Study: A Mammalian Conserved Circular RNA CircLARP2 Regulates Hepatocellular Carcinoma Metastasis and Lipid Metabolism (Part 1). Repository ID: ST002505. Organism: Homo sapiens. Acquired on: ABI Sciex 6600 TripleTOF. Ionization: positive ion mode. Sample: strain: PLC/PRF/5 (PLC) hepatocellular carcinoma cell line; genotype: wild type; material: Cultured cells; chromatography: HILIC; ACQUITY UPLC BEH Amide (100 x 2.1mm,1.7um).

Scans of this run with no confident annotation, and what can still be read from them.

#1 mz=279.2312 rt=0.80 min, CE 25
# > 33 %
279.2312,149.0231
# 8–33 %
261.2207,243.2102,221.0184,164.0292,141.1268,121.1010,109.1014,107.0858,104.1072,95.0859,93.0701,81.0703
The ion is C18H31O2+.
Peaks:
  81.0703 C6H9+
  93.0701 C7H9+
  95.0859 C7H11+
  107.0858 C8H11+
  109.1014 C8H13+
  121.1010 C9H13+
  141.1268 C9H17O+
  243.2102 C18H27+ (loss of 2 H2O)
  261.2207 C18H29O+ (loss of H2O)
  279.2312 C18H31O2+ (precursor)

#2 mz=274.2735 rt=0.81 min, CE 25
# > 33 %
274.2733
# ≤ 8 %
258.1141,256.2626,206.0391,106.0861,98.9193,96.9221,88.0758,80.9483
Best ion formula, uncertain: C16H36NO2+.

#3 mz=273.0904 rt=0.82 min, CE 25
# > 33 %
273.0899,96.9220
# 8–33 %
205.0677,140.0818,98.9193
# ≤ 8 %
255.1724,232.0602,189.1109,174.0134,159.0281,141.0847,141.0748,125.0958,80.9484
Low-mass fragments fit 125.0958 C8H13O+. No formula scored well. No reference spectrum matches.

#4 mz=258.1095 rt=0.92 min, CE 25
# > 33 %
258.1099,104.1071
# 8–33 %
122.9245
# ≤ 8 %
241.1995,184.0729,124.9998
Low-mass fragments fit 104.1071 C5H14NO+. Tentative formulas, best first: C8H21NO6P+, score 0.44. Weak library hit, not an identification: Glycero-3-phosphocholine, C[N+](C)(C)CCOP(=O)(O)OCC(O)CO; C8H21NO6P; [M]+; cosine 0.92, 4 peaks.

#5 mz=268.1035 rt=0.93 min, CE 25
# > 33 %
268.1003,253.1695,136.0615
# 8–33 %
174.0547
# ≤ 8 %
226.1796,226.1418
Mass differences fit C5H8O4 to 136.0615. Low-mass fragments fit 136.0615 C5H6N5+. No formula scored well. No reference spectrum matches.

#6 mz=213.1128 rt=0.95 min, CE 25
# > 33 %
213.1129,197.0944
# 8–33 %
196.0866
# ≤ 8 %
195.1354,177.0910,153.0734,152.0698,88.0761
C12H13N4+; most likely C12H12N4 as [M+H]+. No structure assigned.
Peaks:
  196.0866 C12H10N3+ (loss of NH3)
  197.0944 C12H11N3+•
  213.1129 C12H13N4+ (precursor)
Chance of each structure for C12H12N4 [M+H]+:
  0.12 carbazole-3,6,9-triamine, Nc1ccc2c(c1)c1cc(N)ccc1n2N
  0.10 carbazole-2,7,9-triamine, Nc1ccc2c3ccc(N)cc3n(N)c2c1
  0.05 5,10-dihydrophenazine-2,8-diamine, Nc1ccc2c(c1)Nc1cc(N)ccc1N2
  0.05 biphenylene-2,3,6,7-tetramine, Nc1cc2c(cc1N)-c1cc(N)c(N)cc1-2
  0.68 none of these

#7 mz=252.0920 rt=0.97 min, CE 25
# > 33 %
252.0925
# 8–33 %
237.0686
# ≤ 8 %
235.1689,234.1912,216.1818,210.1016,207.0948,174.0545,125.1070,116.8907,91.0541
Low-mass fragments fit 125.1070 C7H13N2+. No formula scored well. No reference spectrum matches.

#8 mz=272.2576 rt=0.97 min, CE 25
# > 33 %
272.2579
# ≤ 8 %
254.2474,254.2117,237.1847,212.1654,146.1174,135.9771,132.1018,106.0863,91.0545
Best ion formula, uncertain: C16H34NO2+.
Peaks:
  91.0545 C7H7+
  106.0863 C4H12NO2+
  132.1018 C6H14NO2+
  146.1174 C7H16NO2+
  254.2474 C16H32NO+ (loss of H2O)
  272.2579 C16H34NO2+ (precursor)
